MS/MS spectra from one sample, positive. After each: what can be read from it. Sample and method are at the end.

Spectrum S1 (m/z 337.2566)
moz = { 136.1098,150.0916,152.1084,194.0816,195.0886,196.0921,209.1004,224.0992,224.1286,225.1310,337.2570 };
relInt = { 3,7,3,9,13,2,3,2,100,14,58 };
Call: Ion formula C20H34NO3+; adduct and structure open. The selected precursor is its M+1 isotope peak. Elutes at 9.4 min.

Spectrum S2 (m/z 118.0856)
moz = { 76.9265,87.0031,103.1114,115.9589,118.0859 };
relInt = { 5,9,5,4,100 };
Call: Best ion formula, uncertain: C5H12NO2+. This scan alone may not settle the call. Elutes at 6.5 min.

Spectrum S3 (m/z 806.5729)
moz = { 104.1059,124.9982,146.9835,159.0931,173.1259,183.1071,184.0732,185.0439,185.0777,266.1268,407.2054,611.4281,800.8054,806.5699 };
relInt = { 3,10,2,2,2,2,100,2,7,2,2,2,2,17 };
annotation = ["","","","","","","C5H15NO4P+","","","","","","","precursor"]
Call: Likely formula C46H80NO8P ([M+H]+, ion C46H81NO8P+). Class: Glycerophospholipids. Confidence 0.89. Elutes at 7.1 min.

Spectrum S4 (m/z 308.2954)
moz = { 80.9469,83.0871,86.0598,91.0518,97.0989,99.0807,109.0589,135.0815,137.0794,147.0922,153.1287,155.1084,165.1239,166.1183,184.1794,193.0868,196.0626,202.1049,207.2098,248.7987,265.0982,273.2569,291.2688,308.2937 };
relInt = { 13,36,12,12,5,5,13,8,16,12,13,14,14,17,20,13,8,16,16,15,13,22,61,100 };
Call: Best ion formula, uncertain: C20H38NO+. Elutes at 9.8 min.

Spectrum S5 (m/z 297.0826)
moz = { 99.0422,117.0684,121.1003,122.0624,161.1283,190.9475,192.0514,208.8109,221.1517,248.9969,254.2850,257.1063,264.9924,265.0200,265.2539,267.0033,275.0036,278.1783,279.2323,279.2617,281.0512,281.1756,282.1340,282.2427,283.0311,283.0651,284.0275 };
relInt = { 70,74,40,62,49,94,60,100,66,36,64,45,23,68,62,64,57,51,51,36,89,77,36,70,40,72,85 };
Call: Low-mass fragments fit 161.1283 C7H17N2O2+. No formula scored well. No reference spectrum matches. Elutes at 6.7 min.

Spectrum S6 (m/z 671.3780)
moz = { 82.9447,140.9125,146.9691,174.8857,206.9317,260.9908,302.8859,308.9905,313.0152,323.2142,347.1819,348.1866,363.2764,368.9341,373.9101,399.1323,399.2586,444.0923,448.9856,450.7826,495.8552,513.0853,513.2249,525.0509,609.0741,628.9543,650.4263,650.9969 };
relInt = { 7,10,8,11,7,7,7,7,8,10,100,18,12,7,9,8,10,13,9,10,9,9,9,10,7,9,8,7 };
annotation = ["","","","","","","","","C10H10NaO10+","","C18H28NaO5+","","","","","","C18H39O9+","","","","","","","","","","",""]
Call: Best ion formula, uncertain: C36H56NaO10+. Confidence 0.82. Elutes at 6.8 min.

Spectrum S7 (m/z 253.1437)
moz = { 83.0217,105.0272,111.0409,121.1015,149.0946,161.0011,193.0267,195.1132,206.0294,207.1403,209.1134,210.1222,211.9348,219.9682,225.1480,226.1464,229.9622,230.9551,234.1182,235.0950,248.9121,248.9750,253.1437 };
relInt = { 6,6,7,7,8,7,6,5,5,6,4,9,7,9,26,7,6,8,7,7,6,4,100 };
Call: Neutral losses: CO to 225.1480, C5H8O4 to 121.1015. Low-mass fragments fit 121.1015 C9H13+. No formula scored well. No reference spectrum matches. Elutes at 5.8 min.

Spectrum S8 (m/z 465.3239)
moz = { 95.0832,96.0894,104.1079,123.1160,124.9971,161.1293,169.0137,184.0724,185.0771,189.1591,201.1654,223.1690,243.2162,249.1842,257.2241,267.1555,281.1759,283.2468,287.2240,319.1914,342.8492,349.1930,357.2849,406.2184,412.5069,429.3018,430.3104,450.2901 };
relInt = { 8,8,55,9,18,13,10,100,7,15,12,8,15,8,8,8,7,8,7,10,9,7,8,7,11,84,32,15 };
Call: Neutral losses: 2 H2O to 429.3018. Low-mass fragments fit 123.1160 C9H15+. No formula scored well. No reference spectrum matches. Elutes at 6.4 min.

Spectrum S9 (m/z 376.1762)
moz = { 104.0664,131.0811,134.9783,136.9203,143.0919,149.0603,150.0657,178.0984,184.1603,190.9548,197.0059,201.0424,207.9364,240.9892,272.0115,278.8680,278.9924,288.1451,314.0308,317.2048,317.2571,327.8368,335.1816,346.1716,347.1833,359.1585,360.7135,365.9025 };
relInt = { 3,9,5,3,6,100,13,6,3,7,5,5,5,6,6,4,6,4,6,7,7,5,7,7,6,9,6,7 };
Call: Best ion formula, uncertain: C20H26NO6+. This scan alone may not settle the call. Elutes at 6.6 min.

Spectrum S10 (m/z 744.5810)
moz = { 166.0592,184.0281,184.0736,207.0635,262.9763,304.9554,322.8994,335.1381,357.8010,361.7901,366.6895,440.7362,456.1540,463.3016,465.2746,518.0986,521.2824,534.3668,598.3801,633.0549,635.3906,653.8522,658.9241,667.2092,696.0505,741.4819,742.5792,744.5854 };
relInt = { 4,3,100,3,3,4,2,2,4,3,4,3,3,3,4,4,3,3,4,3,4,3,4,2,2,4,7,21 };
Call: Best ion formula, uncertain: C42H81NO7P+. The selected precursor is its M+2 isotope peak. Confidence 0.53. Elutes at 8.4 min.

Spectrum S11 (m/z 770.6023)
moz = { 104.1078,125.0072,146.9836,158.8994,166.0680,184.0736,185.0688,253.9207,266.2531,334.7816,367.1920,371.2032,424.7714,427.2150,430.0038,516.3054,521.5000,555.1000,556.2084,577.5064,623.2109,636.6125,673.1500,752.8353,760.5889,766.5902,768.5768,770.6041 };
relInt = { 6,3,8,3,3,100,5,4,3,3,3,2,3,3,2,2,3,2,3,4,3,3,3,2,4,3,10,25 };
annotation = ["","","C4H4O4P+","","","","","","","","","","","","","","","","","","","","","","","","","precursor"]
Call: Best ion formula, uncertain: C42H86NNaO7P+. Confidence 0.58. Elutes at 8.8 min.

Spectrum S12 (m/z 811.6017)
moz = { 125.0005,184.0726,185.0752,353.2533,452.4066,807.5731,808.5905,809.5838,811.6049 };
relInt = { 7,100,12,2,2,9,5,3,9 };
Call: Probably PC 38:4, C46H84NO8P, as [M+H]+. The selected precursor is its M+1 isotope peak. Confidence 0.75. Elutes at 7.4 min.

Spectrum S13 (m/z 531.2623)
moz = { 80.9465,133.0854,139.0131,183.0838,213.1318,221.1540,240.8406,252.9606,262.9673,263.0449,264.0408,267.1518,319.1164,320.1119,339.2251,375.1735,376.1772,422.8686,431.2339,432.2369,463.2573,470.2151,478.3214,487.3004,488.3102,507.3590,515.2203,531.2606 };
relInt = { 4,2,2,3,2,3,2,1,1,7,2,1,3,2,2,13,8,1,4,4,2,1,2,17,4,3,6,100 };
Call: Low-mass fragments fit 139.0131 C5H3N2O3+, 133.0854 C6H13O3+. No formula scored well. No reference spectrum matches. Elutes at 9.1 min.

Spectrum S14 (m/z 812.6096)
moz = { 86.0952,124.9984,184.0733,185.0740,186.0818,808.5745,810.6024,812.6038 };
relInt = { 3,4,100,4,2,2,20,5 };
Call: Probably PC 38:4, C46H84NO8P, as [M+H]+. The selected precursor is its M+2 isotope peak. Confidence 0.86. Elutes at 8.1 min.

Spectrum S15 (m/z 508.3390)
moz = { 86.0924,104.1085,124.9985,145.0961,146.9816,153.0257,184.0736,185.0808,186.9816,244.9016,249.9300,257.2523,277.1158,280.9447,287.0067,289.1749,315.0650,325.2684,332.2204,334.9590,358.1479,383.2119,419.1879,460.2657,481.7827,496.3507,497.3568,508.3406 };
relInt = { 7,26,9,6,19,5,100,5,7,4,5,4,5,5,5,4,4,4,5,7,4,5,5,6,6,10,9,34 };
annotation = ["","","C2H6O4P+","","","","C5H15NO4P+","C9H13O4+","","","","","","","","","","","","","","","","","","","","precursor"]
Call: Probably LPC 17:1, C25H50NO7P, as [M+H]+. Confidence 0.75. Elutes at 7.1 min.

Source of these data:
Acquired on: maXis 4G
Study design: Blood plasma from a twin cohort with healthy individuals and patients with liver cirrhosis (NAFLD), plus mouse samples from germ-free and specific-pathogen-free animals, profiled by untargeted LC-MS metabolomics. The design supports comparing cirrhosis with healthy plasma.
Run type: blank
Dataset: Nobel twin study blood plasma
